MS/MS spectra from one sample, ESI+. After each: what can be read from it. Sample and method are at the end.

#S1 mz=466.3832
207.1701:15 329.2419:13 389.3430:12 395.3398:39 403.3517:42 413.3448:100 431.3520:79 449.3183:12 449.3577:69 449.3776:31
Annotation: Neutral losses: NH3 to 449.3577. No formula scored well. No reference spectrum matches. Retention time: 95 s.

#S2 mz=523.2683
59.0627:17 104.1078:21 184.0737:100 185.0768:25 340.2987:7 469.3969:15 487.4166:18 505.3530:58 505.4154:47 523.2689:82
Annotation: Tentative composition C23H45N2O7P2+. Another ion of the same compound would help confirm this. Retention time: 117 s.

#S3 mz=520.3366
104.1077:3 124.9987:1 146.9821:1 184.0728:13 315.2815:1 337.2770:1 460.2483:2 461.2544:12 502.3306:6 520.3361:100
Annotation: Tentatively the lipid LPC 18:2 (C26H50NO7P, [M+H]+). Confidence 0.58. Retention time: 91 s.
Assigned peaks: 520.3361 C26H51NO7P+ precursor; 502.3306 C26H49NO6P+; 184.0728 C5H15NO4P+; 104.1077 C5H14NO+

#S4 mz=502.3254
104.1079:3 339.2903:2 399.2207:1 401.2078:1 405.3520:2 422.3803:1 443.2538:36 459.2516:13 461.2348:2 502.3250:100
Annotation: Probably LPC O-16:1, C24H50NO6P, as [M+Na]+. Confidence 0.81. Retention time: 111 s.
Assigned peaks: 502.3250 C24H50NNaO6P+ precursor; 443.2538 C21H41NaO6P+; 405.3520 C23H50O3P+; 339.2903 C21H39O3+; 104.1079 C5H14NO+

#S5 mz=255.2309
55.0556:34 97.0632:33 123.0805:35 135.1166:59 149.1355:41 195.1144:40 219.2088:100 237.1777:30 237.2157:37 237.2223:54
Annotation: No formula scored well. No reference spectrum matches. Retention time: 128 s.

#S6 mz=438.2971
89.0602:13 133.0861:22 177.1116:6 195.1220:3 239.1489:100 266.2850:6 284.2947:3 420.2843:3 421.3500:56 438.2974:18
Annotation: Tentative composition C21H45NO6P+. Retention time: 120 s.

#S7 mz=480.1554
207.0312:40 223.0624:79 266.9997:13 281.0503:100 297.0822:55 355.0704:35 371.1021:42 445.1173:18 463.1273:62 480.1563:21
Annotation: Neutral losses: NH3 to 463.1273, H2O + NH3 to 445.1173. No formula scored well. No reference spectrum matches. Retention time: 123 s.

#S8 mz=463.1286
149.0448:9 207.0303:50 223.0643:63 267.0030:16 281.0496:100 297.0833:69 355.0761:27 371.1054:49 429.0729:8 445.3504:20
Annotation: Likely siloxane background ion. Confidence 0.95. Retention time: 120 s.

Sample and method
Study design: Plasma from patients in an intensive weight management clinic was profiled by untargeted metabolomics. Patients differed in glycemic status (normoglycemic, pre-diabetic, diabetic) and in the presence of neuropathy. The design supports comparing these groups.
Sample: method: reversed-phase LC-MS QTOF positive mode; run type: pooled QC
Dataset: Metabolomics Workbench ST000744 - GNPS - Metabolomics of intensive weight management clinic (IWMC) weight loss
